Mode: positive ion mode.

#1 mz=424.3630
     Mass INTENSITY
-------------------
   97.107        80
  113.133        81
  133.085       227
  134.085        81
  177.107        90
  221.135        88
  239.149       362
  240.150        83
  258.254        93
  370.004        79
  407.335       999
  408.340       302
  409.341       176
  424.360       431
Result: [M+NH4]+ of C22H46O6; a weak lead is Laureth-5, CCCCCCCCCCCCOCCOCCOCCOCCOCCO or something close to it. This scan alone may not settle the call. Eluted at 412 s.
Chance of each structure for C22H46O6 [M+NH4]+: 0.51 Laureth-5, CCCCCCCCCCCCOCCOCCOCCOCCOCCO | 0.49 other
Peak assignments: 113.133: C8H17+ | 239.149: C10H23O6+ (loss of C12H27N) | 407.335: C22H47O6+ (loss of NH3) | 424.360: C22H50NO6+ precursor

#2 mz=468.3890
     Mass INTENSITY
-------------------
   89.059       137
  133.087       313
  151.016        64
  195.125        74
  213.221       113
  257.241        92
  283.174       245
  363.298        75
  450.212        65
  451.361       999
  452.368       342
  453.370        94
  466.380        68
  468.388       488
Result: C24H54NO7+; most likely C24H50O7 as [M+NH4]+. No structure assigned. This scan alone may not settle the call. Eluted at 412 s.
Chance of each structure for C24H50O7 [M+NH4]+: 0.24 Hexaethylene glycol monododecyl ether, CCCCCCCCCCCCOCCOCCOCCOCCOCCOCCO | 0.03 CC(C)CC(C)CC(OCCOCCOCCOCCOCCOCCO)C(C)(C)C | 0.73 other
Peak assignments: 213.221: C14H29O+ | 283.174: C12H27O7+ (loss of C12H27N) | 451.361: C24H51O7+ (loss of NH3) | 468.388: C24H54NO7+ precursor

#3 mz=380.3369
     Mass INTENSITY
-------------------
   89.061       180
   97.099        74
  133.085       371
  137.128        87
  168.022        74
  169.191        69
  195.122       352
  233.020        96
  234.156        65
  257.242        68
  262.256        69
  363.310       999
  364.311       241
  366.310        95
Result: [M+NH4]+ of C20H42O5; probably 3,6,9,12-Tetraoxatetracosan-1-ol, CCCCCCCCCCCCOCCOCCOCCOCCO or a near isomer. Eluted at 412 s.
Chance of each structure for C20H42O5 [M+NH4]+: 0.79 3,6,9,12-Tetraoxatetracosan-1-ol, CCCCCCCCCCCCOCCOCCOCCOCCO | 0.21 other
Peak assignments: 195.122: C8H19O5+ (loss of C12H27N) | 363.310: C20H43O5+ (loss of NH3)

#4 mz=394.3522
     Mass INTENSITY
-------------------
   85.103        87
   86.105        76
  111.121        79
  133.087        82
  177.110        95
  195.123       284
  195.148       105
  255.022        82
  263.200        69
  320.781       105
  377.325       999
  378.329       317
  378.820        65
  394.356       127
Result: C21H48NO5+; most likely C21H44O5 as [M+NH4]+. No structure assigned. This scan alone may not settle the call. Eluted at 412 s.
Peak assignments: 195.123: C8H19O5+ (loss of C13H29N) | 377.325: C21H45O5+ (loss of NH3) | 394.356: C21H48NO5+ precursor

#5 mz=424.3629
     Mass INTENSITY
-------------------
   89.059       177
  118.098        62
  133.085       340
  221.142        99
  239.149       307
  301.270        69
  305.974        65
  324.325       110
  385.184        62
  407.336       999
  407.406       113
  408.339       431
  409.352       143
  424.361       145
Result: [M+NH4]+ of C22H46O6; probably Laureth-5, CCCCCCCCCCCCOCCOCCOCCOCCOCCO or a near isomer. Eluted at 413 s.
Chance of each structure for C22H46O6 [M+NH4]+: 0.75 Laureth-5, CCCCCCCCCCCCOCCOCCOCCOCCOCCO | 0.03 CCCCCCCCC(C)CCOCCOCCOCCOCCOCCO | 0.22 other
Peak assignments: 239.149: C10H23O6+ (loss of C12H27N) | 324.325: C21H42NO+ (loss of CH8O5) | 407.336: C22H47O6+ (loss of NH3) | 424.361: C22H50NO6+ precursor

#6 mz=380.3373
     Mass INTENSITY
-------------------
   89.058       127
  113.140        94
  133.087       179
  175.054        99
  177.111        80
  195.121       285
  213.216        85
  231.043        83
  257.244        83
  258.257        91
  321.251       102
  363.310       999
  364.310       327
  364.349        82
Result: [M+NH4]+ of C20H42O5; a weak lead is 3,6,9,12-Tetraoxatetracosan-1-ol, CCCCCCCCCCCCOCCOCCOCCOCCO or something close to it. Eluted at 413 s.
Chance of each structure for C20H42O5 [M+NH4]+: 0.60 3,6,9,12-Tetraoxatetracosan-1-ol, CCCCCCCCCCCCOCCOCCOCCOCCO | 0.40 other
Peak assignments: 195.121: C8H19O5+ (loss of C12H27N) | 363.310: C20H43O5+ (loss of NH3)

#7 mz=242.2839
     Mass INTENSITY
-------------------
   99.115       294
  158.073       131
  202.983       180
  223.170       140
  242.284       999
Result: Ion formula probably C16H36N+. This scan alone may not settle the call. Eluted at 414 s.

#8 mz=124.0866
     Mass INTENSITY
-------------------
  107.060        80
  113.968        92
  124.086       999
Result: Composition C6H10N3+; not identified further. This scan alone may not settle the call. Eluted at 414 s.

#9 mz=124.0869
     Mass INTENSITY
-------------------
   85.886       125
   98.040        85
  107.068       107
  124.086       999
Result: Composition C6H10N3+; not identified further. This scan alone may not settle the call. Eluted at 418 s.

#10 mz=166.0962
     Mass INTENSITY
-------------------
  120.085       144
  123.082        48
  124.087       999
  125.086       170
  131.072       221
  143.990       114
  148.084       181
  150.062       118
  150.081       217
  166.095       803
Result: Formula candidates: C8H12N3O+ (score 0.19, explains 30%). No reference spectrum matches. Eluted at 419 s.

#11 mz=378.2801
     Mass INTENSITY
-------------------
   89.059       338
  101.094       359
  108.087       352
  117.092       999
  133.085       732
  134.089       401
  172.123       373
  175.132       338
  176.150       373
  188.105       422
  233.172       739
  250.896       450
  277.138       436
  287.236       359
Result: Low-mass fragments fit 117.092 C6H13O2+, 89.059 C4H9O2+. Possible markers: 89.059 (polyethylene glycol unit). No formula scored well. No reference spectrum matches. Eluted at 423 s.

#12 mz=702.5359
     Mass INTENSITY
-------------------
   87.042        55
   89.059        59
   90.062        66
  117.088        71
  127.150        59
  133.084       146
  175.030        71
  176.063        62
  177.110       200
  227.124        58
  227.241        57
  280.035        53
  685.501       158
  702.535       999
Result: Ion formula probably C35H76NO12+. Eluted at 425 s.

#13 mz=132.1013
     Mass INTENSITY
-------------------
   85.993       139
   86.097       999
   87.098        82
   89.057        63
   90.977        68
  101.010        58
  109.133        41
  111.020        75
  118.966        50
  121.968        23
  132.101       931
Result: [M+H]+ of C6H13NO2; a weak lead is Leucine, CC(C)CC(N)C(=O)O or something close to it. Likely class: Carboxylic acids and derivatives. This scan alone may not settle the call. Eluted at 428 s.
Chance of each structure for C6H13NO2 [M+H]+: 0.59 Leucine, CC(C)CC(N)C(=O)O | 0.05 Isoleucine, CCC(C)C(N)C(=O)O | 0.36 other
Peak assignments: 86.097: C5H12N+ (loss of CH2O2) | 132.101: C6H14NO2+ precursor

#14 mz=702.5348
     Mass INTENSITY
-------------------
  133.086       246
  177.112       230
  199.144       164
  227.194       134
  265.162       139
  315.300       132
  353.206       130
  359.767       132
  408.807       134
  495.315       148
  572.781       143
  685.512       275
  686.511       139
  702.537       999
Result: Ion formula probably C35H76NO12+. This scan alone may not settle the call. Eluted at 429 s.

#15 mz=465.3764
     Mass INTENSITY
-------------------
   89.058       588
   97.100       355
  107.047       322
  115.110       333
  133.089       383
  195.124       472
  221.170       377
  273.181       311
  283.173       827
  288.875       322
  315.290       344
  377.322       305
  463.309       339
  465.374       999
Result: Ion formula probably C25H53O7+. This scan alone may not settle the call. Much of the strong signal is not assigned to this ion. Eluted at 430 s.

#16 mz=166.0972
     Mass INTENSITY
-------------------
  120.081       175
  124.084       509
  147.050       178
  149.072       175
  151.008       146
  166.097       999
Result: Composition C8H12N3O+; not identified further. This scan alone may not settle the call. Eluted at 432 s.

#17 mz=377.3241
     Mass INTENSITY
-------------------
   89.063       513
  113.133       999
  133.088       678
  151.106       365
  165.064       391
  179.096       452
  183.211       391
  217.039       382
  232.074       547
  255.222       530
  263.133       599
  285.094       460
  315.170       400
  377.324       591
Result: Composition C21H45O5+; not identified further. This scan alone may not settle the call. Much of the strong signal is not assigned to this ion. Eluted at 432 s.

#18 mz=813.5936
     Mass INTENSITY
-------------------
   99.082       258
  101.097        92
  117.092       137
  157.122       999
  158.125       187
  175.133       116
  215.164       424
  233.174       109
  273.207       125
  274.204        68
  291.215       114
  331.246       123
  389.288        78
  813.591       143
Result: Low-mass fragments fit 101.097 C6H13O+, 99.082 C6H11O+. No formula scored well. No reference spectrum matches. Eluted at 434 s.

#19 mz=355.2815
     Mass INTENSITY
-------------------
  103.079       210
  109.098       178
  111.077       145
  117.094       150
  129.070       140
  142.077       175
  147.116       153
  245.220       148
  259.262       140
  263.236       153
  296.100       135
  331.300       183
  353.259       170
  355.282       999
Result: Ion formula probably C21H39O4+. This scan alone may not settle the call. Eluted at 435 s.

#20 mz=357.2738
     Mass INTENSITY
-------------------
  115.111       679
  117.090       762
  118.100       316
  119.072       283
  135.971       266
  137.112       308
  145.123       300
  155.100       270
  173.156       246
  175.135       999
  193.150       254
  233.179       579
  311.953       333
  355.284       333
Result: Low-mass fragments fit 145.123 C8H17O2+. Formula candidates: C19H37N2O4+ (score 0.08, explains 36%). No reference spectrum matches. Eluted at 438 s.

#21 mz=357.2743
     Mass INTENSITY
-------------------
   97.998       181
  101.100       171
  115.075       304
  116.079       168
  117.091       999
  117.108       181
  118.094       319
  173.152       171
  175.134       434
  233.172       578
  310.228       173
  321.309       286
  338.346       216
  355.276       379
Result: No formula scored well. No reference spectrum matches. Eluted at 439 s.

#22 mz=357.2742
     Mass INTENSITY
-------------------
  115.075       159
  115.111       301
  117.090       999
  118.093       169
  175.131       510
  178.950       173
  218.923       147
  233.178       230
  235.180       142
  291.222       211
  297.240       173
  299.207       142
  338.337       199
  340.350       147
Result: Formula candidates: C19H37N2O4+ (score 0.17, explains 51%). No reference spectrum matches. Eluted at 441 s.

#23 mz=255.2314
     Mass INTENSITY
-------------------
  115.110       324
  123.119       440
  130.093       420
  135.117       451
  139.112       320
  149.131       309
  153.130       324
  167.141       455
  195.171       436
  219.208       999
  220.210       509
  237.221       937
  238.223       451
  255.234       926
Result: Composition C16H31O2+; not identified further. Much of the strong signal is not assigned to this ion. Eluted at 443 s.

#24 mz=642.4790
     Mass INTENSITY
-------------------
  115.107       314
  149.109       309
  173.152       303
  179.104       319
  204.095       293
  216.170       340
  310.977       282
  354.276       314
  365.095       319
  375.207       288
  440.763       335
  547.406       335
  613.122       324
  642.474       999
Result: Ion formula probably C32H68NO11+. This scan alone may not settle the call. Much of the strong signal is not assigned to this ion. Eluted at 444 s.

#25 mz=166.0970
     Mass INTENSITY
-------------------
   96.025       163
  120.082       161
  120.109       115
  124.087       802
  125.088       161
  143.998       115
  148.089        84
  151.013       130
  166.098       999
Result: Ion formula probably C8H12N3O+. This scan alone may not settle the call. Eluted at 444 s.

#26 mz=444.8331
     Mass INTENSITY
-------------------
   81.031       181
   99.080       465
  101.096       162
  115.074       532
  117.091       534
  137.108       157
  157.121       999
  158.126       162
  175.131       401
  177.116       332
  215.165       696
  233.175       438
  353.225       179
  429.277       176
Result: Low-mass fragments fit 137.108 C8H13N2+. No formula scored well. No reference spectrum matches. Eluted at 448 s.

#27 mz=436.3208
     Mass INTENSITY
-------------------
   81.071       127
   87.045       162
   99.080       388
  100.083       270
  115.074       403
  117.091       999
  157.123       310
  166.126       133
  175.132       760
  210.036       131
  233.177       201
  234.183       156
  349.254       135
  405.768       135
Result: Low-mass fragments fit 87.045 C4H7O2+, 81.071 C6H9+. No formula scored well. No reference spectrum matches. Eluted at 450 s.

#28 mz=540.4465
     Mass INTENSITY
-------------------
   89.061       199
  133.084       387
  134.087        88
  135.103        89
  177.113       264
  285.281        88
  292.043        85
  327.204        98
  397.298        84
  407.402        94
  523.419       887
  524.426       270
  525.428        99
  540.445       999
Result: Ion formula probably C28H62NO8+. This scan alone may not settle the call. Eluted at 451 s.
Chance of each structure for C28H58O8 [M+NH4]+: 0.24 CCCCCCCCCCCCCCOCCOCCOCCOCCOCCOCCOCCO | 0.76 other
Peak assignments: 327.204: C14H31O8+ | 523.419: C28H59O8+ (loss of NH3) | 540.445: C28H62NO8+ precursor

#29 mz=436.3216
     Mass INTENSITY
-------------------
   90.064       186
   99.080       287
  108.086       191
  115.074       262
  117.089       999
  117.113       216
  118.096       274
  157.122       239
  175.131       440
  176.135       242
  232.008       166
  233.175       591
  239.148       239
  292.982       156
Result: Low-mass fragments fit 118.096 C4H12N3O+, 117.113 C4H13N4+. No formula scored well. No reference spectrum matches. Eluted at 452 s.

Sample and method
Organism or sample type: Homo sapiens
MS platform: maXis
Clinical group: healthy
Treatment: common beauty products applied
Method: C18 positive ESI, maXis Q-TOF
Time: week 4
Material: skin swab, Armpit
Study: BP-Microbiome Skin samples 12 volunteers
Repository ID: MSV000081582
